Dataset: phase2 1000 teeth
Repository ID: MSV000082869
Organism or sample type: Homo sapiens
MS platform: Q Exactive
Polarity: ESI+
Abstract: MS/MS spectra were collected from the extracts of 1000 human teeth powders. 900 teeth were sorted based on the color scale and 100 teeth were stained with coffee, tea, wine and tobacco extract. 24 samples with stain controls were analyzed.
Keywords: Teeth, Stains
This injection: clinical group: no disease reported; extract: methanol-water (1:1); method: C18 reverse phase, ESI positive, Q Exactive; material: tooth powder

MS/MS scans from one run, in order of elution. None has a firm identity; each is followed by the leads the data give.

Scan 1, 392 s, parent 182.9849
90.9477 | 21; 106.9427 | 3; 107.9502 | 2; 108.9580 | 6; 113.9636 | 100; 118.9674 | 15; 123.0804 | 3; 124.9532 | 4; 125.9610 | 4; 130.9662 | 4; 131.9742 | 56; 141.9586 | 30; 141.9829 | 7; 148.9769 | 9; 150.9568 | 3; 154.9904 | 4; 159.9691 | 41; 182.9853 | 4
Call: Likely inorganic or metal-containing ion. Estimated probability 0.80.

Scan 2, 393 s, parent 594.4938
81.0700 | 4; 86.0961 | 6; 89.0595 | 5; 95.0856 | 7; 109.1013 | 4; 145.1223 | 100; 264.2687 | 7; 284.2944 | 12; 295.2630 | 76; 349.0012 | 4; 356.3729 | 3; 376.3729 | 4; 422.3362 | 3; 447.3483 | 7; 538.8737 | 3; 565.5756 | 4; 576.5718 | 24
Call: Formula candidates: C32H68NO8+, score 0.65. Assuming C32H68NO8+: fragment formulas: 295.2630 C19H35O2+, 284.2944 C18H38NO+, 264.2687 C18H34N+, 145.1223 C8H17O2+, 109.1013 C8H13+, 95.0856 C7H11+. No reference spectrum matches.

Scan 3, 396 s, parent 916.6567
83.0855 | 3; 87.0442 | 4 [C4H7O2+]; 89.0597 | 24 [C4H9O2+]; 133.0860 | 15 [C6H13O3+]; 309.2784 | 100 [C20H37O2+]
Call: Likely CCCCCCCCC=CCCCCCCCC(=O)OCCOCCOCCOCCOCCOCCOCCOCCOCCOCCOCCOCCOCCOCCO or a close isomer (C46H90O16, [M+NH4]+). Estimated probability 0.75.
Chance of each structure for C46H90O16 [M+NH4]+: CCCCCCCCC=CCCCCCCCC(=O)OCCOCCOCCOCCOCCOCCOCCOCCOCCOCCOCCOCCOCCOCCO (75%); something else (25%)

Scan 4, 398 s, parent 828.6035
81.0700 | 2; 87.0441 | 2; 89.0597 | 19 [C4H9O2+]; 95.0855 | 3; 133.0859 | 13 [C6H13O3+]; 177.1120 | 3; 184.0734 | 2; 309.2783 | 100 [C20H37O2+]; 353.3047 | 2
Call: Tentatively CCCCCCCCC=CCCCCCCCC(=O)OCCOCCOCCOCCOCCOCCOCCOCCOCCOCCOCCOCCO or a related isomer (C42H82O14, [M+NH4]+). Estimated probability 0.68.
Chance of each structure for C42H82O14 [M+NH4]+: CCCCCCCCC=CCCCCCCCC(=O)OCCOCCOCCOCCOCCOCCOCCOCCOCCOCCOCCOCCO (68%); something else (32%)

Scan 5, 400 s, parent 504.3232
83.0856 | 3; 175.0965 | 2; 213.1120 | 5; 263.0464 | 20 [C13H12O4P+]; 313.2741 | 3; 319.1092 | 43 [C17H20O4P+]; 375.1721 | 100 [C21H28O4P+]; 431.2346 | 42 [C25H36O4P+ (loss of C4H11N)]; 469.3532 | 4; 487.2970 | 23 [C29H44O4P+ (loss of NH3)]
Call: [M+NH4]+ of C29H43O4P; best candidate, uncertain: CC(C)(C)c1cc2c(c(C(C)(C)C)c1)OP(=O)(O)Oc1c(cc(C(C)(C)C)cc1C(C)(C)C)C2. Estimated probability 0.63.
Chance of each structure for C29H43O4P [M+NH4]+: CC(C)(C)c1cc2c(c(C(C)(C)C)c1)OP(=O)(O)Oc1c(cc(C(C)(C)C)cc1C(C)(C)C)C2 (63%); something else (37%)

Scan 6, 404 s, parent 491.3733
80.0546 | 11; 83.0856 | 3; 85.1013 | 13 [C6H13+]; 87.0441 | 10 [C4H7O2+]; 89.0597 | 100; 97.1012 | 4; 102.0675 | 11; 117.0911 | 6 [C6H13O2+]; 124.0806 | 6; 133.0859 | 60; 155.0990 | 7; 177.1122 | 26; 199.1255 | 6; 211.1308 | 3; 221.1385 | 9; 379.1686 | 3; 447.3492 | 4; 491.3705 | 23 [C30H51O5+ precursor]
Call: Ion formula probably C30H51O5+. A better scan would help confirm this. Estimated probability 0.70.

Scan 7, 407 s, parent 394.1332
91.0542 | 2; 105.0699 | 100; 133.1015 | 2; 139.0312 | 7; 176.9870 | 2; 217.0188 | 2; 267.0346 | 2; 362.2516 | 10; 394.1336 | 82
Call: Formula candidates: C21H26Cl2NO2+, score 0.56. The first would be C21H25Cl2NO2 as [M+H]+. Assuming C21H26Cl2NO2+: assigned ions: 139.0312 C8H8Cl+, 105.0699 C8H9+. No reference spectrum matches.

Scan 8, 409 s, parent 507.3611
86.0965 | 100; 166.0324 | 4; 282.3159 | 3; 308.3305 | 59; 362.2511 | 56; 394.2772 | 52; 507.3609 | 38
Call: Small ions: 86.0965 C5H12N+. Possible markers: 86.0965 (leucine or isoleucine immonium). Formula candidates: C29H51N2O3S+, score 0.47. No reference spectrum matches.
